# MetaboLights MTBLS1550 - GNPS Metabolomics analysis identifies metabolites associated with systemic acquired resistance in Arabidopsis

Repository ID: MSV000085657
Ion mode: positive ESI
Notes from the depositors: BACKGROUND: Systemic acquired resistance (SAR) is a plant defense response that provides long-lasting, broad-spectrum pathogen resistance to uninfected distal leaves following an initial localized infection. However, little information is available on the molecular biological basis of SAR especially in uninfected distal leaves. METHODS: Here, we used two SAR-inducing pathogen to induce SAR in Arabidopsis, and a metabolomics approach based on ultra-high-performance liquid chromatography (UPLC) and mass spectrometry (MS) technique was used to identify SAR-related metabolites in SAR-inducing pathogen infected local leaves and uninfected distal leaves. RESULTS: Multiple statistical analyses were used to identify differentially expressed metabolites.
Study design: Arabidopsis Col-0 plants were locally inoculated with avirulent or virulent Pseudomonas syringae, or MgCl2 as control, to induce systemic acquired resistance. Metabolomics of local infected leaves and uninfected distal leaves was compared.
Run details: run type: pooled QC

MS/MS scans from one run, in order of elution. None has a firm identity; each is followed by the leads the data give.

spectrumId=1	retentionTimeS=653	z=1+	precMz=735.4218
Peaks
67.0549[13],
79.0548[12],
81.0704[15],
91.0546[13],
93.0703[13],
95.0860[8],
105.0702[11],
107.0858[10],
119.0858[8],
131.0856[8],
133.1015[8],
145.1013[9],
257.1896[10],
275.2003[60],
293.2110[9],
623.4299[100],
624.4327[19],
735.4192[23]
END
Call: Low-mass fragments fit 145.1013 C11H13+, 107.0858 C8H11+, 105.0702 C8H9+, 93.0703 C7H9+, 91.0546 C7H7+, 81.0704 C6H9+, 79.0548 C6H7+, 67.0549 C5H7+. Candidate ion formulas, none certain: C40H64O10P+ (97% of fragment height).

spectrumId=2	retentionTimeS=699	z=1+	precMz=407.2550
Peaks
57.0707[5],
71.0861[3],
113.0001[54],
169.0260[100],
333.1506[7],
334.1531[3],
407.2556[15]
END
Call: C20H40O6P+; most likely C20H39O6P as [M+H]+. No structure assigned. Class: Glycerophospholipids.
Structure candidates, most likely first: CCCCCCCCCCCCCCCC(=O)OCC1COP(=O)(OC)O1 as [M+H]+ (in silico), p=16%; CCCCCCCCCCCCCCCC(=O)OCC(O)COP(=O)(O)OC as [M+H-H2O]+, p=9%; none of these, p=75%

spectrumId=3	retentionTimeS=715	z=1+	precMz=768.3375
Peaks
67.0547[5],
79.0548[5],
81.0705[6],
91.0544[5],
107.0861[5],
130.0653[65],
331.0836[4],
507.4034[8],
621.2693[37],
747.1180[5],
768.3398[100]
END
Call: Low-mass fragments fit 130.0653 C9H8N+, 107.0861 C8H11+, 91.0544 C7H7+, 81.0705 C6H9+, 79.0548 C6H7+, 67.0547 C5H7+. Often a marker: 130.0653 (indole methylene); isomers are possible.

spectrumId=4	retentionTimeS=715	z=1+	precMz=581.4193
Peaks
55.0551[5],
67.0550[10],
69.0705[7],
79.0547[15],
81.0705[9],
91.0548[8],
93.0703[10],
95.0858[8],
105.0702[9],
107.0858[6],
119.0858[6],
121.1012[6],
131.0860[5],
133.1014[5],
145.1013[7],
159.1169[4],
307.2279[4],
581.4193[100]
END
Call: Low-mass fragments fit 145.1013 C11H13+, 105.0702 C8H9+, 95.0858 C7H11+, 93.0703 C7H9+, 91.0548 C7H7+, 81.0705 C6H9+, 79.0547 C6H7+, 69.0705 C5H9+. Often a marker: 91.0548 (benzyl or tropylium); isomers are possible.

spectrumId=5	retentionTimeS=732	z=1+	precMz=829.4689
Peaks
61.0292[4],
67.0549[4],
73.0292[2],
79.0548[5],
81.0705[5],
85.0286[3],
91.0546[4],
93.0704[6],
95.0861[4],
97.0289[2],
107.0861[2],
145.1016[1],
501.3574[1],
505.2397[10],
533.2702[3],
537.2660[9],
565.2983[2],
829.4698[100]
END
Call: Low-mass fragments fit 107.0861 C8H11+, 95.0861 C7H11+, 93.0704 C7H9+, 91.0546 C7H7+, 85.0286 C4H5O2+, 81.0705 C6H9+, 79.0548 C6H7+, 67.0549 C5H7+. Often a marker: 91.0546 (benzyl or tropylium); isomers are possible.

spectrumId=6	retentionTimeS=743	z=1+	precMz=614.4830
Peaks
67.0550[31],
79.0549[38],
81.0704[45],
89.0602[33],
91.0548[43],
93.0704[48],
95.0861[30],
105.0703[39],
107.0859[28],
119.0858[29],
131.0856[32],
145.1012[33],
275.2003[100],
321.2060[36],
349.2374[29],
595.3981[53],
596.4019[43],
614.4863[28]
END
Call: Tentative composition C31H68NO10+. The call may need more than this one scan.
Structure candidates for C31H64O10 [M+NH4]+, most likely first: CCCCCCCCCCOCC(C)OCC(C)OCC(C)OCCOCCOCCOCCOCCOCCO, p=26%; none of these, p=74%

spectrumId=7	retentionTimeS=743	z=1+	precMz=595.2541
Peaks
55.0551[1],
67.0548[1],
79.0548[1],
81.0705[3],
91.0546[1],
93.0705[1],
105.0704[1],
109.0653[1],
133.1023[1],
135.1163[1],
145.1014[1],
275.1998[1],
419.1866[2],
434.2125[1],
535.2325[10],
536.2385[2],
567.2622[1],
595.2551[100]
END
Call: Neutral losses: CO to 567.2622. Low-mass fragments fit 145.1014 C11H13+, 109.0653 C7H9O+, 105.0704 C8H9+, 93.0705 C7H9+, 91.0546 C7H7+, 81.0705 C6H9+, 79.0548 C6H7+, 67.0548 C5H7+.

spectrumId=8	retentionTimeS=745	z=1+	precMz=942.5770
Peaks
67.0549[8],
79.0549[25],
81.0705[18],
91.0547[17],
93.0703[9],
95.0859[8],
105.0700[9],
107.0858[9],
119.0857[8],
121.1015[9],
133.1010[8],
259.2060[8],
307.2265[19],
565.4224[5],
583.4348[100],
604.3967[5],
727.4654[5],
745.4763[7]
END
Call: Main product ions: 583.4348 C37H59O5+, 307.2265 C19H31O3+, 81.0705 C6H9+, 79.0549 C6H7+. Tentative composition C49H84NO16+.

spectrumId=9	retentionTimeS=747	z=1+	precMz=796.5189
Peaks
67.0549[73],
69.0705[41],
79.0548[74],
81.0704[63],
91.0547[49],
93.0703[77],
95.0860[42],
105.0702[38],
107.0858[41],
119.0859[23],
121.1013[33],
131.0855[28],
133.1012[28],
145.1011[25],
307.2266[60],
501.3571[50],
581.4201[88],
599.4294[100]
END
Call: Low-mass fragments fit 107.0858 C8H11+, 105.0702 C8H9+, 95.0860 C7H11+, 93.0703 C7H9+, 91.0547 C7H7+, 81.0704 C6H9+, 79.0548 C6H7+, 69.0705 C5H9+. Often a marker: 91.0547 (benzyl or tropylium); isomers are possible.

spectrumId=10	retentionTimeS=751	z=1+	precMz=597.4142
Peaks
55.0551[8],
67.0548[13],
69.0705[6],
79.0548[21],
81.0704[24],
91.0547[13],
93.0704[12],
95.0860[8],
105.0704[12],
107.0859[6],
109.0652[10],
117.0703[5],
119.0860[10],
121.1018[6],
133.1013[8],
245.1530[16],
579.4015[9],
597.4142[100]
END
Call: Tentative composition C37H57O6+.

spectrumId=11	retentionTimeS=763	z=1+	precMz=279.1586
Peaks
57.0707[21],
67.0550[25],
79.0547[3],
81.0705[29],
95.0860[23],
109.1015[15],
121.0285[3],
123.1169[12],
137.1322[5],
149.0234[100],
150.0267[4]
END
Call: C16H23O4+; most likely C16H22O4 as [M+H]+. No structure assigned. Class: Benzene and substituted derivatives.
Structure candidates for C16H22O4 [M+H]+, most likely first: Dibutyl phthalate, CCCCOC(=O)c1ccccc1C(=O)OCCCC, p=30%; Diisobutyl phthalate, CC(C)COC(=O)c1ccccc1C(=O)OCC(C)C, p=8%; none of these, p=62%

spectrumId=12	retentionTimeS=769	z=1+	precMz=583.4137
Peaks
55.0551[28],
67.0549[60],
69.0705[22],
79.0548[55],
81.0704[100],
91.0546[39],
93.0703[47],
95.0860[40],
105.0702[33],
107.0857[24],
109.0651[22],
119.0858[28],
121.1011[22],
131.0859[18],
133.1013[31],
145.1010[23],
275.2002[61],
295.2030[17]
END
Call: Tentative composition C40H55O3+.

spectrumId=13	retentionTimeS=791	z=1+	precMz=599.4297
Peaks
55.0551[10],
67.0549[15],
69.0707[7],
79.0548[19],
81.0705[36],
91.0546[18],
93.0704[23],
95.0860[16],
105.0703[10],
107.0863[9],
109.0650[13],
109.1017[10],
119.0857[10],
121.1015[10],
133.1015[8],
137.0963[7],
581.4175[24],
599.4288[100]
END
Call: Low-mass fragments fit 119.0857 C9H11+, 109.0650 C7H9O+, 95.0860 C7H11+, 93.0704 C7H9+, 91.0546 C7H7+, 81.0705 C6H9+, 79.0548 C6H7+, 67.0549 C5H7+. Often a marker: 91.0546 (benzyl or tropylium); isomers are possible.

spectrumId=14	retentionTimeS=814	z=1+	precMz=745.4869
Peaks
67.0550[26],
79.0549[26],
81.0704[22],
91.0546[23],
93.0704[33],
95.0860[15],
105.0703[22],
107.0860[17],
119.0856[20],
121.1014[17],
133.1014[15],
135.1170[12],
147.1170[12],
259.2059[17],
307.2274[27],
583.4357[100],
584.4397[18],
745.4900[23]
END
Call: Neutral losses: C6H10O5 to 583.4357. Low-mass fragments fit 121.1014 C9H13+, 119.0856 C9H11+, 107.0860 C8H11+, 105.0703 C8H9+, 93.0704 C7H9+, 91.0546 C7H7+, 81.0704 C6H9+, 79.0549 C6H7+. Often a marker: 91.0546 (benzyl or tropylium); isomers are possible. Candidate ion formulas, none certain: C43H69O10+ (86% of fragment height). Top candidate: [M+H]+ of C43H68O10.

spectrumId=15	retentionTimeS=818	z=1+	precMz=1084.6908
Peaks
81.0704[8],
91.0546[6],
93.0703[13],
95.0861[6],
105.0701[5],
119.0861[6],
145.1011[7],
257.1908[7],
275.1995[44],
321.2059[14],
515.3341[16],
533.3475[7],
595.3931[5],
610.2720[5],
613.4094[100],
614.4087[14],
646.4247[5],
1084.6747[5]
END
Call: Low-mass fragments fit 145.1011 C11H13+, 119.0861 C9H11+, 105.0701 C8H9+, 95.0861 C7H11+, 93.0703 C7H9+, 91.0546 C7H7+, 81.0704 C6H9+.

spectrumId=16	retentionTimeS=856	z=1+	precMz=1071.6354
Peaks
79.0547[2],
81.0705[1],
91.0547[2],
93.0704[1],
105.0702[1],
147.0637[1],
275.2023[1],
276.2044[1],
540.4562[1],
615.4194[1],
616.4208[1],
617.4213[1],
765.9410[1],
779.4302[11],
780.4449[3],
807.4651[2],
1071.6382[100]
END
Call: Low-mass fragments fit 105.0702 C8H9+, 93.0704 C7H9+, 91.0547 C7H7+, 81.0705 C6H9+, 79.0547 C6H7+. Often a marker: 91.0547 (benzyl or tropylium); isomers are possible.

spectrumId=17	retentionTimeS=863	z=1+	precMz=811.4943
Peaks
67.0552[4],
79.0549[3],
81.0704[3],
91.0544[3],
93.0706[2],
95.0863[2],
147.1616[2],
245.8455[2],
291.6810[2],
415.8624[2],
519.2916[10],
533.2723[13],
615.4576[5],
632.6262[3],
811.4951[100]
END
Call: Low-mass fragments fit 95.0863 C7H11+, 93.0706 C7H9+, 91.0544 C7H7+, 81.0704 C6H9+, 79.0549 C6H7+. Often a marker: 91.0544 (benzyl or tropylium); isomers are possible.

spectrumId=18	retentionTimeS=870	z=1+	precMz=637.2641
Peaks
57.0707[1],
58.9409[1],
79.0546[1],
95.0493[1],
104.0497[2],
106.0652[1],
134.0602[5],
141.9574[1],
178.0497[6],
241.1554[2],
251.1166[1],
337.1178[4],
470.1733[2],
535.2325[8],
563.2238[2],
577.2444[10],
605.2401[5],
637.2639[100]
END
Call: Neutral losses: CH4O to 605.2401, C2H4O2 to 577.2444. C36H37N4O7+; most likely C36H36N4O7 as [M+H]+. No structure assigned. Class: Tetrapyrroles and derivatives.

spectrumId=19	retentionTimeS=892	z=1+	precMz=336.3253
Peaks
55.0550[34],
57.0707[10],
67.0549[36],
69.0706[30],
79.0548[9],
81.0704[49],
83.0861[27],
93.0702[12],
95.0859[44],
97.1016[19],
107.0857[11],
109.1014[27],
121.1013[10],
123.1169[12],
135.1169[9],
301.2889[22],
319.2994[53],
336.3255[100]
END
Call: Neutral losses: NH3 to 319.2994, H2O + NH3 to 301.2889. Main product ions: 319.2994 C22H39O+, 81.0704 C6H9+. Tentatively the lipid FA 22:2 amide (C22H41NO, [M+H]+).

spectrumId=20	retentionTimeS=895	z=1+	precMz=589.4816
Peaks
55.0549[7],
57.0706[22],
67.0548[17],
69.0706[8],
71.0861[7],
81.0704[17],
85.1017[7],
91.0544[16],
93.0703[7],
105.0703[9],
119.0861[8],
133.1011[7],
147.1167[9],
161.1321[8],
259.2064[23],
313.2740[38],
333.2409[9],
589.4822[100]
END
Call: Fragments: 313.2740 C19H37O3+, 259.2064 C18H27O+, 91.0544 C7H7+, 81.0704 C6H9+, 67.0548 C5H7+, 57.0706 C4H9+. C37H65O5+; most likely C37H64O5 as [M+H]+. No structure assigned. Class: Glycerolipids.

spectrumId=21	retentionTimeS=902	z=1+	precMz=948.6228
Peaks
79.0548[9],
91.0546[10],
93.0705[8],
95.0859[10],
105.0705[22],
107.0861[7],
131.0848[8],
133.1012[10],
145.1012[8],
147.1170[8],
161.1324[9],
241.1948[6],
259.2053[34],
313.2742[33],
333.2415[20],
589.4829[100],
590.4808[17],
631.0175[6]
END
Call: Low-mass fragments fit 161.1324 C12H17+, 147.1170 C11H15+, 145.1012 C11H13+, 133.1012 C10H13+, 105.0705 C8H9+, 95.0859 C7H11+, 91.0546 C7H7+, 79.0548 C6H7+.

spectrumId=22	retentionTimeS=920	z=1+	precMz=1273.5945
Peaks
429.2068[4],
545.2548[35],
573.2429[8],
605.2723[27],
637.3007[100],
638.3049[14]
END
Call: The ion is C74H81N8O12+. Another ion of the same compound would help confirm this. Some main peaks are unassigned, so the spectrum may be mixed.

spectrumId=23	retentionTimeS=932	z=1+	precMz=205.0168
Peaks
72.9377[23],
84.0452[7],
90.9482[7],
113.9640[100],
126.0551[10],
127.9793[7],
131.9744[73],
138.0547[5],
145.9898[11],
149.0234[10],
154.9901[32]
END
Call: Likely inorganic or metal-containing ion.

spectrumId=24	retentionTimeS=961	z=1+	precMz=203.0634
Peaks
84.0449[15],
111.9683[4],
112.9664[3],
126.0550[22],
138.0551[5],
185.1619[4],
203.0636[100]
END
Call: Unknown.

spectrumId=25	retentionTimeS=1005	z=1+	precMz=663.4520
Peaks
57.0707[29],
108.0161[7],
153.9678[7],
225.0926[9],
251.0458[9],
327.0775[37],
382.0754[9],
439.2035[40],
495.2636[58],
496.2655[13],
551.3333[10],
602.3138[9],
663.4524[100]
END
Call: The ion is C42H64O4P+. A better scan would help confirm this.

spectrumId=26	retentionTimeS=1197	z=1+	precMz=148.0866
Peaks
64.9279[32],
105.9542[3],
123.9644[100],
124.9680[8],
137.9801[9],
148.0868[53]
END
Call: The ion is C8H10N3+. Another ion of the same compound would help confirm this. Some main peaks are unassigned, so the spectrum may be mixed.

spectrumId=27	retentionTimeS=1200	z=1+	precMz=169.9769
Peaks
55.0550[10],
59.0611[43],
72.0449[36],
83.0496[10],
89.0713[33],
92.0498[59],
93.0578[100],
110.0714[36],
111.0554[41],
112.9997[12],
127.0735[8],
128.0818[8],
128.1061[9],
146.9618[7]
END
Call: Unassigned.
